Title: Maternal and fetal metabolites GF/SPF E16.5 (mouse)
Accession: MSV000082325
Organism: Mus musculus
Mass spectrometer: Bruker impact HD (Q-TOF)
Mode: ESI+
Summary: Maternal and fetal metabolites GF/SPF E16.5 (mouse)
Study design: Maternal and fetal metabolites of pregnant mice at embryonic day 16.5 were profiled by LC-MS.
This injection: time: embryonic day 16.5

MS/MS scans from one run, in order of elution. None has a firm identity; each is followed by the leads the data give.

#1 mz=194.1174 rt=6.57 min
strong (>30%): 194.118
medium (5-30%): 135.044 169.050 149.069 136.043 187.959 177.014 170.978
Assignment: Tentative composition C11H16NO2+.

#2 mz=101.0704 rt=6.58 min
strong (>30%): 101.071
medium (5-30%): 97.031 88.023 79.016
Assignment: C4H9N2O+; most likely C4H8N2O as [M+H]+. No structure assigned.

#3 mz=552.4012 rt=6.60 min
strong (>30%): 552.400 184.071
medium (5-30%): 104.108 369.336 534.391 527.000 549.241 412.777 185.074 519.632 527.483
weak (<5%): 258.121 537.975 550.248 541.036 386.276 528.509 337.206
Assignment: Tentatively the lipid LPC 20:0 (C28H58NO7P, [M+H]+). Estimated probability 0.60.
Annotated peaks: m/z 184.071 C5H15NO4P+; m/z 369.336 C23H45O3+ (loss of C5H14NO4P); m/z 534.391 C28H57NO6P+ (loss of H2O); m/z 552.400 C28H59NO7P+ (precursor)

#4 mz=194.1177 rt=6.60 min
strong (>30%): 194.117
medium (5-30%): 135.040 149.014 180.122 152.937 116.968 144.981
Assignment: Tentative composition C11H16NO2+.

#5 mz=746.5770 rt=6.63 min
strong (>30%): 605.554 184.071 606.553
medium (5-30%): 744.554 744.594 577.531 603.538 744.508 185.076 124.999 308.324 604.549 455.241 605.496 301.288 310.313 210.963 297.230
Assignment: Precursor loses C2H8NO4P to 605.554. No formula scored well. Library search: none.

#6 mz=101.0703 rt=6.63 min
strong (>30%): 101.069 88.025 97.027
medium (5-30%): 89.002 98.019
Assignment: C4H9N2O+; most likely C4H8N2O as [M+H]+. No structure assigned. Some main peaks are unassigned, so the spectrum may be mixed.

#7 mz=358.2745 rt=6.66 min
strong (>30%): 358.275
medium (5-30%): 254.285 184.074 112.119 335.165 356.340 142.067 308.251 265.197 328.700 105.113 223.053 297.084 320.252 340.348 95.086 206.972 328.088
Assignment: By mass alone: 105.113 C3H13N4+, 95.086 C7H11+. No formula scored well. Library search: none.

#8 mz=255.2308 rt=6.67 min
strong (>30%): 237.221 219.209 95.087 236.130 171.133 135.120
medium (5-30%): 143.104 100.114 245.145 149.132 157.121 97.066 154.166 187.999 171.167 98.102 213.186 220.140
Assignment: C16H31O2+; most likely C16H30O2 as [M+H]+. No structure assigned. Some main peaks are unassigned, so the spectrum may be mixed.

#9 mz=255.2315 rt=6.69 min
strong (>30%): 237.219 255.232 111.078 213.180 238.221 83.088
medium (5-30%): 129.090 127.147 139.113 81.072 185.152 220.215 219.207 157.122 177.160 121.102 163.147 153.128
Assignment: Composition C16H31O2+; not identified further. Some main peaks are unassigned, so the spectrum may be mixed.

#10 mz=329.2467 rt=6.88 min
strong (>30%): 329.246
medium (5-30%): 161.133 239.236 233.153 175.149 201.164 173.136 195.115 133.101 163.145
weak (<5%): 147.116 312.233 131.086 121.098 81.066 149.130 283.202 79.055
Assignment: Composition C22H33O2+; not identified further.

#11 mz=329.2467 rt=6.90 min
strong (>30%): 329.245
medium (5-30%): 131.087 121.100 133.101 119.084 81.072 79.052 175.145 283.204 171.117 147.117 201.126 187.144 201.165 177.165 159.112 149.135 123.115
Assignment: Composition C22H33O2+; not identified further.

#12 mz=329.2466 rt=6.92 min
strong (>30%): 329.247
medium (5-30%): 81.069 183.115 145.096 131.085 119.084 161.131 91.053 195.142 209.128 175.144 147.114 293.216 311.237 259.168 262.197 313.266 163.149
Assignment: Composition C22H33O2+; not identified further.

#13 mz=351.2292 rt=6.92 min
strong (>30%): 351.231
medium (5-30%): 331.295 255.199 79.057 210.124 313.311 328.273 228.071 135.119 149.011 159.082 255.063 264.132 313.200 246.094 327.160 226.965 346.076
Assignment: Composition C22H32NaO2+; not identified further. This ion alone may not settle the call. Some main peaks are unassigned, so the spectrum may be mixed.

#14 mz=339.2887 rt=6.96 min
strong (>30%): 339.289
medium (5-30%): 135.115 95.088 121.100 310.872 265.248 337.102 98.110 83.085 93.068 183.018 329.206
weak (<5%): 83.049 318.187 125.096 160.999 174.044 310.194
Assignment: Composition C21H39O3+; not identified further.

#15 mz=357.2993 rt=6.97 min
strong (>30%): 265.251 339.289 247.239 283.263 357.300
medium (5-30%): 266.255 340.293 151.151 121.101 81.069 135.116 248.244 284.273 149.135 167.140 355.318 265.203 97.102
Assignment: Tentatively the lipid MG 18:1 (C21H40O4, [M+H]+). This scan alone may not settle the call. Estimated probability 0.52.
Annotated peaks: m/z 81.069 C6H9+; m/z 97.102 C7H13+; m/z 121.101 C9H13+; m/z 135.116 C10H15+; m/z 265.251 C18H33O+ (loss of C3H8O3); m/z 283.263 C18H35O2+ (loss of C3H6O2); m/z 339.289 C21H39O3+ (loss of H2O); m/z 357.300 C21H41O4+ (precursor)

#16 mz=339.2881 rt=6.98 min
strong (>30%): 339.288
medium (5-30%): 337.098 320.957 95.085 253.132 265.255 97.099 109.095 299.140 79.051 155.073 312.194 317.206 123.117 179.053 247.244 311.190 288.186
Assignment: Composition C21H39O3+; not identified further. This scan alone may not settle the call.

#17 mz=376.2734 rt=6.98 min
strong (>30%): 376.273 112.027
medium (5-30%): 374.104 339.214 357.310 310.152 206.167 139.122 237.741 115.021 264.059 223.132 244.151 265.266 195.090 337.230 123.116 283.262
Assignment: By mass alone: 123.116 C9H15+. No formula scored well. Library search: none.

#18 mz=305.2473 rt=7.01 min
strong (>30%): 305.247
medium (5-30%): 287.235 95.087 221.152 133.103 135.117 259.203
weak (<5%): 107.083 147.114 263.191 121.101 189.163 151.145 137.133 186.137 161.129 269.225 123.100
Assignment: Composition C20H33O2+; not identified further.

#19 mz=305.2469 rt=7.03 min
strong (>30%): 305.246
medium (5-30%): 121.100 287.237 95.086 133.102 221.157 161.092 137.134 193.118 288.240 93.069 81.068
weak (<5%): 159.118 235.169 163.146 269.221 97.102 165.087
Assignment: Composition C20H33O2+; not identified further.

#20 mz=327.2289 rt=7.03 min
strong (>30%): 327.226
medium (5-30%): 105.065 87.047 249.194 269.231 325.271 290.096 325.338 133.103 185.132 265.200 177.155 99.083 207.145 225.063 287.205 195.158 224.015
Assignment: Composition C20H32NaO2+; not identified further. This ion alone may not settle the call.

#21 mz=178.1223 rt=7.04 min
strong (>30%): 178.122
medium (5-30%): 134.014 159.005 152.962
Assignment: Tentative composition C11H16NO+.

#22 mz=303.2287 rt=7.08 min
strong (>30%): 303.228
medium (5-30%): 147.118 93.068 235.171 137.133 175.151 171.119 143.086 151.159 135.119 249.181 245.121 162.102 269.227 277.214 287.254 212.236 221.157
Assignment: Composition C18H32NaO2+; not identified further. This ion alone may not settle the call.

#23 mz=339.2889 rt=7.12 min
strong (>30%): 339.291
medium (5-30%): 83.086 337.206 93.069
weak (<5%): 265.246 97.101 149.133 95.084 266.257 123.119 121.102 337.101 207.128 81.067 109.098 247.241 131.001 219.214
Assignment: By mass alone: 149.133 C11H17+, 97.101 C7H13+, 83.086 C6H11+. No formula scored well. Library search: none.

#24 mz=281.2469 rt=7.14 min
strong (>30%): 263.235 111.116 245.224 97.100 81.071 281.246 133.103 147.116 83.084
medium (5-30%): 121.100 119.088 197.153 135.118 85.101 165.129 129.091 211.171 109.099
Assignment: Probably FA 18:2, C18H32O2, as [M+H]+. Estimated probability 0.81.
Annotated peaks: m/z 81.071 C6H9+; m/z 85.101 C6H13+ (loss of C12H20O2); m/z 97.100 C7H13+ (loss of C11H20O2); m/z 111.116 C8H15+ (loss of C10H18O2); m/z 121.100 C9H13+ (loss of C9H20O2); m/z 129.091 C7H13O2+ (loss of C11H20); m/z 147.116 C11H15+ (loss of C7H18O2); m/z 197.153 C12H21O2+ (loss of C6H12); m/z 245.224 C18H29+ (loss of 2 H2O); m/z 263.235 C18H31O+ (loss of H2O); m/z 281.246 C18H33O2+ (precursor)

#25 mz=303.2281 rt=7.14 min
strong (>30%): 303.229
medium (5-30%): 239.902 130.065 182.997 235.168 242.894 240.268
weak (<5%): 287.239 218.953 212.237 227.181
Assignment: Composition C18H32NaO2+; not identified further. This ion alone may not settle the call.
